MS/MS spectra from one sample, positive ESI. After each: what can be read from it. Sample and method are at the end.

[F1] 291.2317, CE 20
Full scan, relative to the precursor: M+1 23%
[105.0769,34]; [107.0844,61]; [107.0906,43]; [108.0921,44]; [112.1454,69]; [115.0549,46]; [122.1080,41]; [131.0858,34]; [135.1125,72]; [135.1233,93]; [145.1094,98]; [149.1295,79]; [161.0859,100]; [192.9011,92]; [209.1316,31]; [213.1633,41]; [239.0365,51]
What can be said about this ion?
Tentative composition C19H31O2+. This scan alone may not settle the call. Some main peaks are unassigned, so the spectrum may be mixed. RT 4.7 min.

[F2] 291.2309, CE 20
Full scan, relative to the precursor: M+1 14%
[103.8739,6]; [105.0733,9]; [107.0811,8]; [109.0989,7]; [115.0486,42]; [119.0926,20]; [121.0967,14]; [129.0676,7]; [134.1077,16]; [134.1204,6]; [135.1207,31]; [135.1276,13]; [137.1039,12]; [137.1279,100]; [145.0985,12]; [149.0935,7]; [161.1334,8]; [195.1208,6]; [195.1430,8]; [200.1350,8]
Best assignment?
Tentative composition C19H31O2+. Some main peaks are unassigned, so the spectrum may be mixed. RT 4.7 min.

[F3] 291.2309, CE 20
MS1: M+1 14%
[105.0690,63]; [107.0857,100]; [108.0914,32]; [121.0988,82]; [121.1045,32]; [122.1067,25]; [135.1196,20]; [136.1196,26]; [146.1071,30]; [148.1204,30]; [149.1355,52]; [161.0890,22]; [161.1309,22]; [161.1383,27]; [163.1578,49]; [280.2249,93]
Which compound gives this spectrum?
Composition C19H31O2+; not identified further. Some main peaks are unassigned, so the spectrum may be mixed. RT 4.7 min.

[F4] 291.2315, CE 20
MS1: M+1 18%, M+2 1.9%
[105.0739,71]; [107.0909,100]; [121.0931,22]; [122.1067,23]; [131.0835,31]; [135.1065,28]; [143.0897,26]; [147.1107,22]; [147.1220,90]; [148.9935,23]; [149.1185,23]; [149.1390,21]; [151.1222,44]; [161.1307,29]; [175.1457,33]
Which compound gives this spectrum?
Tentative composition C19H31O2+. This scan alone may not settle the call. Some main peaks are unassigned, so the spectrum may be mixed. RT 4.8 min.

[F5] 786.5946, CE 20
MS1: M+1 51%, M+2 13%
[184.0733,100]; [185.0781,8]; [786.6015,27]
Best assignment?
Tentative composition C44H85NO8P+. RT 4.8 min.
Annotated peaks: 184.0733 C5H15NO4P+; 786.6015 precursor

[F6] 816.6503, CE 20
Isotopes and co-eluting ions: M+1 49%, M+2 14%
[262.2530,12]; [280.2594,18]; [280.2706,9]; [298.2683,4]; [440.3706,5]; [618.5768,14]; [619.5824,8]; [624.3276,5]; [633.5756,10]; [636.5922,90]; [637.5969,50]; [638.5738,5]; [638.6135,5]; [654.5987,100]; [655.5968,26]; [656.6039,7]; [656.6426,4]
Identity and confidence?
A weak lead: HexCer 40:1;O4, C46H89NO10, [M+H]+. RT 4.8 min.
Annotated peaks: 262.2530 C18H32N+; 440.3706 C26H50NO4+; 618.5768 C44H74O+•; 619.5824 C44H75O+; 636.5922 C40H78NO4+; 638.5738 C39H76NO5+; 654.5987 C40H80NO5+

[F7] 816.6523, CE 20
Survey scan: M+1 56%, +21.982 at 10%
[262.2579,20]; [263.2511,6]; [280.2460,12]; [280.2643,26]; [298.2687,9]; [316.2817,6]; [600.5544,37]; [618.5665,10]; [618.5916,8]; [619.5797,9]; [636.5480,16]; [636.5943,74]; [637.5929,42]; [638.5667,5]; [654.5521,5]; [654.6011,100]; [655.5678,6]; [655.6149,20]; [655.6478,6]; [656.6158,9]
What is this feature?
A weak lead: HexCer 40:1;O4, C46H89NO10, [M+H]+. RT 4.8 min.
Annotated peaks: 280.2643 C18H34NO+; 600.5544 C36H74NO5+; 618.5665 C36H76NO6+; 619.5797 C44H75O+; 636.5480 C43H72O3+•; 636.5943 C40H78NO4+; 637.5929 C44H77O2+; 654.6011 C40H80NO5+; 655.5678 C43H75O4+

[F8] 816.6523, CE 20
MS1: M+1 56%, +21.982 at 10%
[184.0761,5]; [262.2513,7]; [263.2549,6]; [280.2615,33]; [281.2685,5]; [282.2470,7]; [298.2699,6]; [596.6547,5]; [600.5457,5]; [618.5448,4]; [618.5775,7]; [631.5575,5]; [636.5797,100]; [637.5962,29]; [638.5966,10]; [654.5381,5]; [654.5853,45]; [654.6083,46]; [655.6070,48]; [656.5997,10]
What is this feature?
C46H90NO10+; most likely C46H89NO10 as [M+H]+. No structure assigned. Class: Sphingolipids. RT 4.8 min.
Annotated peaks: 184.0761 C12H10NO+; 262.2513 C18H32N+; 636.5797 C44H76O2+•; 637.5962 C44H77O2+; 654.5853 C43H76NO3+; 655.6070 C44H79O3+; 656.5997 C43H78NO3+

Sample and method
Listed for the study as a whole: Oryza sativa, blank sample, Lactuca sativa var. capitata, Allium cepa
Mass spectrometer: Waters Xevo G2 Q-Tof
Sample: biomaterial provider: Hoshi University; organism: Citrus sphaerocarpa; tissue: pericarp
Study: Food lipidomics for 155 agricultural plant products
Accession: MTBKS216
